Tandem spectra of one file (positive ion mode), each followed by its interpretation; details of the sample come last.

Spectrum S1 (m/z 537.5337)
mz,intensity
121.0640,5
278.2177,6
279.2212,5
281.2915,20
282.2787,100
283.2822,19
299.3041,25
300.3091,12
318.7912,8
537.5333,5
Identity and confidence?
Tentatively N-[2-(hexadecanoylamino)ethyl]hexadecanamide, CCCCCCCCCCCCCCCC(=O)NCCNC(=O)CCCCCCCCCCCCCCC or a related isomer (C34H68N2O2, [M+H]+). Likely class: Fatty Acyls. A better scan would help confirm this. (p = 0.59). tR 616 s.
Ranked candidates for C34H68N2O2 [M+H]+: N-[2-(hexadecanoylamino)ethyl]hexadecanamide, CCCCCCCCCCCCCCCC(=O)NCCNC(=O)CCCCCCCCCCCCCCC 0.59; none of these 0.41

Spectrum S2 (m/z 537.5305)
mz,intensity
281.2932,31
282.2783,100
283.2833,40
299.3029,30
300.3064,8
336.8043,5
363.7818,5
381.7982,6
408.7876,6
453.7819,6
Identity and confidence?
Tentative composition C34H69N2O2+. A better scan would help confirm this. tR 621 s.

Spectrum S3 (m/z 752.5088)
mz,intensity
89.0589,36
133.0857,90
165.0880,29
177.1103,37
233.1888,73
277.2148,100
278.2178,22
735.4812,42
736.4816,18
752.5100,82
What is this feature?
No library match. Formula: undetermined. Neutral losses: NH3 to 735.4812. Fragments with one fitting formula: 89.0589 C4H9O2+. tR 622 s.

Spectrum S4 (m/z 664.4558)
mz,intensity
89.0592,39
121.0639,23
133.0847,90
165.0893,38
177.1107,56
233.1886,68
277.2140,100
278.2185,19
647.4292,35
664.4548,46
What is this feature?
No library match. Formula: undetermined. Neutral losses: NH3 to 647.4292. Fragments with one fitting formula: 89.0592 C4H9O2+. tR 625 s.

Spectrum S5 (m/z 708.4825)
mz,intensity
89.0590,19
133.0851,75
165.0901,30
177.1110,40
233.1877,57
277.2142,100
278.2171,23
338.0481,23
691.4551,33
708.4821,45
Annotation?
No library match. Formula: undetermined. Neutral losses: NH3 to 691.4551. Fragments with one fitting formula: 89.0590 C4H9O2+. tR 625 s.

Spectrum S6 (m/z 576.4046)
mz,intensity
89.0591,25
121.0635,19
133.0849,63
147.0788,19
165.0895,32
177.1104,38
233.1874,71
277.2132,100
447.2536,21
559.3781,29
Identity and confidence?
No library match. Tentative formulas, best first: C29H58N3O6S+ 0.11. Neutral losses: NH3 to 559.3781. Fragments with one fitting formula: 89.0591 C4H9O2+. tR 629 s.

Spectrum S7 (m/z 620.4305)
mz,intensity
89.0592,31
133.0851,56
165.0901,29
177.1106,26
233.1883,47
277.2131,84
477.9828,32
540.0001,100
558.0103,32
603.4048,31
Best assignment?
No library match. Formula: undetermined. Neutral losses: NH3 to 603.4048. Fragments with one fitting formula: 89.0592 C4H9O2+. tR 629 s.

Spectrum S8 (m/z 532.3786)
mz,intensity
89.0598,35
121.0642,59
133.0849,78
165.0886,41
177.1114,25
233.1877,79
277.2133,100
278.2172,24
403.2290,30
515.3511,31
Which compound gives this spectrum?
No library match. Formula: undetermined. Neutral losses: NH3 to 515.3511. Fragments with one fitting formula: 89.0598 C4H9O2+. tR 629 s.

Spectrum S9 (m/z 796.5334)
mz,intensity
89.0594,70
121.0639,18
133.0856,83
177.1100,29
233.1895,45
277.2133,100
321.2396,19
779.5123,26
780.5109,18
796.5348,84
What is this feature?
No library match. Formula: undetermined. Neutral losses: NH3 to 779.5123. Fragments with one fitting formula: 89.0594 C4H9O2+. tR 630 s.

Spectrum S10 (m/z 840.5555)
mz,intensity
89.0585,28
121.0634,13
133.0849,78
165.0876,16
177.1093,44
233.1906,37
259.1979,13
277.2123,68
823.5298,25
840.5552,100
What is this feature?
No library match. Formula: undetermined. Neutral losses: NH3 to 823.5298. Fragments with one fitting formula: 89.0585 C4H9O2+. tR 641 s.

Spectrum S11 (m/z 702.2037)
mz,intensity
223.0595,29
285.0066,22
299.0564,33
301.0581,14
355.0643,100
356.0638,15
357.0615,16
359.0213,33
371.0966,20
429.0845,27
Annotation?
Reads as siloxane background ion. (p = 0.95). tR 646 s.

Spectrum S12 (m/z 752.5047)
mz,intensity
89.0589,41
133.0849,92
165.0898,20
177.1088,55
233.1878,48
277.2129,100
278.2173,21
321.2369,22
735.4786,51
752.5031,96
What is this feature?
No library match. Formula: undetermined. Neutral losses: NH3 to 735.4786. Fragments with one fitting formula: 89.0589 C4H9O2+. tR 655 s.

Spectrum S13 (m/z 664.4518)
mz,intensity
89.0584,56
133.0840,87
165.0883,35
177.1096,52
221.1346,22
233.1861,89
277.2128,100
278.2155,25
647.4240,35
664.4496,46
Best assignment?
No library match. Formula: undetermined. Neutral losses: NH3 to 647.4240. tR 658 s.

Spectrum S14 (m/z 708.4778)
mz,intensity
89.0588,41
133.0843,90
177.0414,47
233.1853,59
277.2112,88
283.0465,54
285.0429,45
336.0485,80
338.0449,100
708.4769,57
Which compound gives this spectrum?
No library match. Formula: undetermined. Fragments with one fitting formula: 89.0588 C4H9O2+. tR 658 s.

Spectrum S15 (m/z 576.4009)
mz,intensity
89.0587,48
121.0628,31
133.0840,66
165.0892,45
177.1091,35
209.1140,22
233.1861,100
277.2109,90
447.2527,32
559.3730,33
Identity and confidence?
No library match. Formula: undetermined. Neutral losses: NH3 to 559.3730. Fragments with one fitting formula: 89.0587 C4H9O2+. tR 659 s.

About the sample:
Mass spectrometer: maXis
Sample metadata: method: C18 RP-UHPLC, Bruker maXis Impact; run type: blank
Project: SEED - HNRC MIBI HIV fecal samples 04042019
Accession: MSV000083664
